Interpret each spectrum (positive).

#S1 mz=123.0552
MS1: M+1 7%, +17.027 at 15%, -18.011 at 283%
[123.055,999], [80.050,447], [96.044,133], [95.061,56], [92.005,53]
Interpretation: [M+H]+ of C6H6N2O, probably Nicotinamide, NC(=O)c1cccnc1. Retention 25.9 min. Energy setting: 53.
Fragment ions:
  80.050 C5H6N+ loss of HNCO
  95.061 C5H7N2+ loss of CO
  96.044 C5H6NO+ loss of HCN
  123.055 precursor
Possible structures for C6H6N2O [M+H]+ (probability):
  0.89 Nicotinamide, NC(=O)c1cccnc1
  0.04 Isonicotinamide, NC(=O)c1ccncc1
  0.07 not listed

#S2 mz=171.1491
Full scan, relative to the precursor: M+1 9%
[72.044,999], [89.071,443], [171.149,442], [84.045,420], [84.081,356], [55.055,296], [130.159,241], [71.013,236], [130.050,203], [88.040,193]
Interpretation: [M+H]+ of C9H18N2O; best candidate, uncertain: 3-Cyclohexyl-1,1-dimethylurea, CN(C)C(=O)NC1CCCCC1. Retention 26.3 min. Energy setting: 53.
Fragment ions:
  55.055 C4H7+
  72.044 C3H6NO+ loss of C6H13N
  84.045 C4H6NO+ loss of C5H13N
  84.081 C5H10N+ loss of C4H9NO
  89.071 C3H9N2O+ loss of C6H10
  171.149 precursor
Possible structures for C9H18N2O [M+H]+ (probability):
  0.61 3-Cyclohexyl-1,1-dimethylurea, CN(C)C(=O)NC1CCCCC1
  0.10 N,N,4,4,6-pentamethyl-5,6-dihydro-1,3-oxazin-2-amine, CC1CC(C)(C)N=C(N(C)C)O1
  0.29 not listed

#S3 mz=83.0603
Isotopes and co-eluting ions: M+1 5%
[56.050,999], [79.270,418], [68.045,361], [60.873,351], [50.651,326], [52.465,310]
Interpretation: The ion is C4H7N2+. A better scan would help confirm this. Some main peaks are unassigned, so the spectrum may be mixed. Retention 25.9 min. Energy setting: 53.

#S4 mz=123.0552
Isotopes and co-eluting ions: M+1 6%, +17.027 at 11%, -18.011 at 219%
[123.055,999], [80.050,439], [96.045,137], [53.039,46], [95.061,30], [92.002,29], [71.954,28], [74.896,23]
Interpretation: [M+H]+ of C6H6N2O, probably Nicotinamide, NC(=O)c1cccnc1. Retention 26.3 min. Energy setting: 53.
Fragment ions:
  53.039 C4H5+ loss of C2H2N2O
  80.050 C5H6N+ loss of HNCO
  95.061 C5H7N2+ loss of CO
  96.045 C5H6NO+ loss of HCN
  123.055 precursor
Possible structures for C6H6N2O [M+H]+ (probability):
  0.89 Nicotinamide, NC(=O)c1cccnc1
  0.04 Isonicotinamide, NC(=O)c1ccncc1
  0.07 not listed

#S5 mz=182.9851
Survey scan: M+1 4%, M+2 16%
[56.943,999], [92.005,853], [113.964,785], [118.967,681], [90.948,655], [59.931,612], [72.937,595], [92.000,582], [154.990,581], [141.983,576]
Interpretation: Likely inorganic or metal-containing ion. Retention 26.1 min. Energy setting: 53.

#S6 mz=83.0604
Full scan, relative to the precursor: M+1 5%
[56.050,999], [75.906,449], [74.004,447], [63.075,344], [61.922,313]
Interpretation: Likely formula C4H6N2 ([M+H]+, ion C4H7N2+). Some main peaks are unassigned, so the spectrum may be mixed. Retention 26.3 min. Energy setting: 53.

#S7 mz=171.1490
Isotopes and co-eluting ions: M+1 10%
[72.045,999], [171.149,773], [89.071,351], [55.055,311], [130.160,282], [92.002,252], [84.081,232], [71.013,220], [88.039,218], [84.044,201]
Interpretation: [M+H]+ of C9H18N2O; best candidate, uncertain: 3-Cyclohexyl-1,1-dimethylurea, CN(C)C(=O)NC1CCCCC1. Retention 25.9 min. Energy setting: 53.
Fragment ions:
  55.055 C4H7+
  72.045 C3H6NO+ loss of C6H13N
  84.044 C4H6NO+ loss of C5H13N
  84.081 C5H10N+ loss of C4H9NO
  89.071 C3H9N2O+ loss of C6H10
  171.149 precursor
Possible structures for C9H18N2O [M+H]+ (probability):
  0.60 3-Cyclohexyl-1,1-dimethylurea, CN(C)C(=O)NC1CCCCC1
  0.10 N,N,4,4,6-pentamethyl-5,6-dihydro-1,3-oxazin-2-amine, CC1CC(C)(C)N=C(N(C)C)O1
  0.30 not listed

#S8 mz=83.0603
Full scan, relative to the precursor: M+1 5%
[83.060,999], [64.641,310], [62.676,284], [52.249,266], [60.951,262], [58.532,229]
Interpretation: The ion is C4H7N2+. A better scan would help confirm this. Some main peaks are unassigned, so the spectrum may be mixed. Retention 26.0 min. Energy setting: 53.

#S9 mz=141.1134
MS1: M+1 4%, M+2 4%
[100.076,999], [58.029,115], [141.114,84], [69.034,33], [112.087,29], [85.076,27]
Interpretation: The ion is C6H13N4+. Retention 25.9 min. Energy setting: 53.

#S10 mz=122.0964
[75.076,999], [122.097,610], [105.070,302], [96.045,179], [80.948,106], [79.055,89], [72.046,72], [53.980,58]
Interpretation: The ion is C8H12N+. A better scan would help confirm this. The spectrum may be mixed. Retention 26.1 min. Energy setting: 53.

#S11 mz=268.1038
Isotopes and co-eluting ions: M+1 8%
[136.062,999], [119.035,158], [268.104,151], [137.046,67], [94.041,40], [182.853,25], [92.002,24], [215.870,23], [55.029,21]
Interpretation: [M+H]+ of C10H13N5O4, probably Adenosine, Nc1ncnc2c1ncn2C1OC(CO)C(O)C1O. Retention 26.2 min. Energy setting: 53.
Fragment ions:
  119.035 C5H3N4+
  136.062 C5H6N5+ protonated adenine
  137.046 C5H5N4O+
  268.104 precursor
Possible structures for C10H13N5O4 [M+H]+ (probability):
  0.84 Adenosine, Nc1ncnc2c1ncn2C1OC(CO)C(O)C1O
  0.16 not listed

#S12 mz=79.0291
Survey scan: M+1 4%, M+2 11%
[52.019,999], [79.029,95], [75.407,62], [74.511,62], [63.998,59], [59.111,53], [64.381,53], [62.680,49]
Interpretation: Likely formula C4H2N2 ([M+H]+, ion C4H3N2+). Retention 26.1 min. Energy setting: 53.
Fragment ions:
  52.019 C3H2N+ loss of HCN
  79.029 precursor
Possible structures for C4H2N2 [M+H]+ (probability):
  0.37 fumaronitrile, N#CC=CC#N
  0.63 not listed

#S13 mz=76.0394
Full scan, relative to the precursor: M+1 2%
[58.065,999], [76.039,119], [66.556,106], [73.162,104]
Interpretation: The ion is C2H6NO2+. A better scan would help confirm this. Some main peaks are unassigned, so the spectrum may be mixed. Retention 26.0 min. Energy setting: 53.

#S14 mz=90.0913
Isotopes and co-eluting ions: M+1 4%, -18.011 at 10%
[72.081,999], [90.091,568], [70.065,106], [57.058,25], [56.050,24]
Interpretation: [M+H]+ of C4H11NO, probably Dimethylethanolamine, CN(C)CCO. Class: Organonitrogen compounds. Retention 26.0 min. Energy setting: 53.
Fragment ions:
  72.081 C4H10N+ loss of H2O
  90.091 precursor
Possible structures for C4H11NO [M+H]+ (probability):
  0.77 Dimethylethanolamine, CN(C)CCO
  0.23 not listed

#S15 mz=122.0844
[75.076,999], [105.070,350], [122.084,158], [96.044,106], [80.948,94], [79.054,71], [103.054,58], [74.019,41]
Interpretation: Fragments with one fitting formula: 79.054 C6H7+. The spectrum may be mixed. Retention 26.2 min. Energy setting: 53.

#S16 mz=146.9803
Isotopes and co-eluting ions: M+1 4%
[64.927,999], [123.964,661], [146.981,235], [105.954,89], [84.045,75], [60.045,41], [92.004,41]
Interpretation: Likely inorganic or metal-containing ion. Retention 26.3 min. Energy setting: 53.

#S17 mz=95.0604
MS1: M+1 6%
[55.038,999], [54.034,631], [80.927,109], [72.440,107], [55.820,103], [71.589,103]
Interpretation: Best ion formula, uncertain: C5H7N2+. Some main peaks are unassigned, so the spectrum may be mixed. Retention 26.2 min. Energy setting: 53.

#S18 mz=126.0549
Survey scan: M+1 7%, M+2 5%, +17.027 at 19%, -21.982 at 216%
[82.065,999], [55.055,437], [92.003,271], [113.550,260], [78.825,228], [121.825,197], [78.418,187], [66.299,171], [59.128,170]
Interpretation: Likely formula C6H7NO2 ([M+H]+, ion C6H8NO2+). Some main peaks are unassigned, so the spectrum may be mixed. Retention 26.2 min. Energy setting: 53.

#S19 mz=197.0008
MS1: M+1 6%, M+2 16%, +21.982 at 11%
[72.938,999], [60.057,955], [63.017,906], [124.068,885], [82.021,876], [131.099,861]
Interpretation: Likely inorganic or metal-containing ion. A better scan would help confirm this. Retention 26.1 min. Energy setting: 53.

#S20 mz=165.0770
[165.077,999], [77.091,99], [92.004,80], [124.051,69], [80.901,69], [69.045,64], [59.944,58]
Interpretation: The ion is C7H9N4O+. A better scan would help confirm this. Retention 25.9 min. Energy setting: 53.

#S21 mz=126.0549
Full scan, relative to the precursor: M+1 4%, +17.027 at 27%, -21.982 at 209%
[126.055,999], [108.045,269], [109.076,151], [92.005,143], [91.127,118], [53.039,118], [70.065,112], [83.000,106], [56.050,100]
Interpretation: Best ion formula, uncertain: C6H8NO2+. Retention 25.9 min. Energy setting: 53.
Fragment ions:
  53.039 C4H5+ loss of C2H3NO2
  56.050 C3H6N+ loss of C3H2O2
  70.065 C4H8N+ loss of C2O2
  83.000 C3HNO2+•
  108.045 C6H6NO+ loss of H2O
  126.055 precursor
Possible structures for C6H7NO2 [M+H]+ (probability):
  0.06 5,6-dihydro-4H-cyclopenta[d][1,3]oxazol-6-ol, OC1CCc2ncoc21
  0.04 6-(hydroxymethyl)pyridin-3-ol, OCc1ccc(O)cn1
  0.90 not listed

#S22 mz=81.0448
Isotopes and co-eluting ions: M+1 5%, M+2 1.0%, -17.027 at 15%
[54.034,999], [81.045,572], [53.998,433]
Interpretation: Likely formula C4H4N2 ([M+H]+, ion C4H5N2+). Retention 26.0 min. Energy setting: 53.
Fragment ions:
  54.034 C3H4N+ loss of HCN
  81.045 precursor
Possible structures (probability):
  0.34 Pyrimidine, c1cncnc1 as [M+H]+
  0.07 1H-imidazol-5-ylmethanol, OCc1cnc[nH]1 as [M+H-H2O]+
  0.03 Pyrazine, c1cnccn1 as [M+H]+
  0.56 not listed

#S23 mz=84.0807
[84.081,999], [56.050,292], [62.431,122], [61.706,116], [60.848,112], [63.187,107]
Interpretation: The ion is C5H10N+. A better scan would help confirm this. The spectrum may be mixed. Retention 26.0 min. Energy setting: 53.

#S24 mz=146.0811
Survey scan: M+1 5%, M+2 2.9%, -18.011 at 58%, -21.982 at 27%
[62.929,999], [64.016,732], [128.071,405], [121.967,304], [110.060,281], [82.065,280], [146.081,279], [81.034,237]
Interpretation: Best ion formula, uncertain: C6H12NO3+. Retention 25.9 min. Energy setting: 53.
Fragment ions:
  81.034 C5H5O+ loss of CH7NO2
  82.065 C5H8N+ loss of CH2O2 + H2O
  110.060 C6H8NO+ loss of 2 H2O
  128.071 C6H10NO2+ loss of H2O
  146.081 precursor

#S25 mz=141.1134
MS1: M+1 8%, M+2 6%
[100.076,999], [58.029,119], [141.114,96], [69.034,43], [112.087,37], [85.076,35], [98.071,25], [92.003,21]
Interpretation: The ion is C6H13N4+. Retention 26.3 min. Energy setting: 53.

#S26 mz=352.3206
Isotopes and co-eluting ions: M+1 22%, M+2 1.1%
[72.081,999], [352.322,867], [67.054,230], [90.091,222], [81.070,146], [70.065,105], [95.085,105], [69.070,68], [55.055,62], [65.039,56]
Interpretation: Tentatively 2-(dimethylamino)ethyl (9Z,12Z)-octadeca-9,12-dienoate, CCCCCC=CCC=CCCCCCCCC(=O)OCCN(C)C or a related isomer (C22H41NO2, [M+H]+). Class: Fatty Acyls. Retention 26.1 min. Energy setting: 53.
Fragment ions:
  55.055 C4H7+
  65.039 C5H5+
  67.054 C5H7+
  69.070 C5H9+
  70.065 C4H8N+
  72.081 C4H10N+
  81.070 C6H9+
  90.091 C4H12NO+
  95.085 C7H11+
  352.322 precursor
Possible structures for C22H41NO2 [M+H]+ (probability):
  0.55 2-(dimethylamino)ethyl (9Z,12Z)-octadeca-9,12-dienoate, CCCCCC=CCC=CCCCCCCCC(=O)OCCN(C)C
  0.05 N-(1-hydroxybutan-2-yl)octadeca-9,12-dienamide, CCCCCC=CCC=CCCCCCCCC(=O)NC(CC)CO
  0.40 not listed

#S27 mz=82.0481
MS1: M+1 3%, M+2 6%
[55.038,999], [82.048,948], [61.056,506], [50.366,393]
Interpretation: Best ion formula, uncertain: C4H5N2+. What was isolated is the M+1 isotope of that ion. Retention 26.1 min. Energy setting: 53.

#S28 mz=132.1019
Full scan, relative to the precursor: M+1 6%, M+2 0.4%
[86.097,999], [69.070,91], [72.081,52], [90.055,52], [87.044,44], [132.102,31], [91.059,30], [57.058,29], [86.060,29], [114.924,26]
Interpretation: Tentatively Leucine, CC(C)CC(N)C(=O)O or a related isomer (C6H13NO2, [M+H]+). Retention 26.1 min. Energy setting: 53.
Fragment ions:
  69.070 C5H9+ loss of CH5NO2
  72.081 C4H10N+ loss of C2H4O2
  86.097 C5H12N+ loss of CH2O2
  87.044 C4H7O2+ loss of C2H7N
  90.055 C3H8NO2+ loss of C3H6
  132.102 precursor
Possible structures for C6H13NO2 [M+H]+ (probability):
  0.27 Leucine, CC(C)CC(N)C(=O)O
  0.09 Isoleucine, CCC(C)C(N)C(=O)O
  0.64 not listed

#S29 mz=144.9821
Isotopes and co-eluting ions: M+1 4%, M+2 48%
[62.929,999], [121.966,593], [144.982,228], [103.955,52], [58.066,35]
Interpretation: Likely inorganic or metal-containing ion. Retention 26.1 min. Energy setting: 53.

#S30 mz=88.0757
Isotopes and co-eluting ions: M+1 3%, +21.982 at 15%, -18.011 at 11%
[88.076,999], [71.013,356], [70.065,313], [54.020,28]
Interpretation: Likely formula C4H9NO ([M+H]+, ion C4H10NO+). Retention 26.1 min. Energy setting: 53.

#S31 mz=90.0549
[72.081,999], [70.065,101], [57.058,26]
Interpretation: The ion is C3H8NO2+. Some main peaks are unassigned, so the spectrum may be mixed. The spectrum may be mixed. Retention 26.0 min. Energy setting: 53.

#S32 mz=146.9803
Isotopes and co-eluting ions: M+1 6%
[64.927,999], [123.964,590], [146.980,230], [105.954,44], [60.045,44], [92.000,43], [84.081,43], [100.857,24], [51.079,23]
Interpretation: Likely inorganic or metal-containing ion. Retention 25.9 min. Energy setting: 53.

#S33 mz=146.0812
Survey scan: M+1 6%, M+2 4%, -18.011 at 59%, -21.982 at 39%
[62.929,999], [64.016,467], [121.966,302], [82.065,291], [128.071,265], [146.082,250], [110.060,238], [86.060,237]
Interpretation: Best ion formula, uncertain: C6H12NO3+. Retention 26.3 min. Energy setting: 53.
Fragment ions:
  82.065 C5H8N+ loss of CH2O2 + H2O
  86.060 C4H8NO+ loss of C2H4O2
  110.060 C6H8NO+ loss of 2 H2O
  128.071 C6H10NO2+ loss of H2O
  146.082 precursor

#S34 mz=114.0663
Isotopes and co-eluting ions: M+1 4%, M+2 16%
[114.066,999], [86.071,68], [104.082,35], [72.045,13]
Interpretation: [M+H]+ of C4H7N3O, probably Creatinine, CN1CC(=O)NC1=N. Retention 26.2 min. Energy setting: 53.
Fragment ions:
  72.045 C3H6NO+ loss of CH2N2
  86.071 C3H8N3+ loss of CO
  114.066 precursor
Possible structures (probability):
  0.71 Creatinine, CN1CC(=O)NC1=N as [M+H]+
  0.05 Creatine, CN(CC(=O)O)C(=N)N as [M+H-H2O]+
  0.24 not listed

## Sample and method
Sample origin: Mus musculus
Acquired on: Thermo Q Exactive Orbitrap
Study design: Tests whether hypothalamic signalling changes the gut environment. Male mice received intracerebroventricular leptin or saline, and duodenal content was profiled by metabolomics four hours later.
Material: duodenum intestinal content
Treatment: vehicle (saline)
Time: 4 h after injection
Run details: treatment group: Vehicle; sample source: Intestinal content
Project: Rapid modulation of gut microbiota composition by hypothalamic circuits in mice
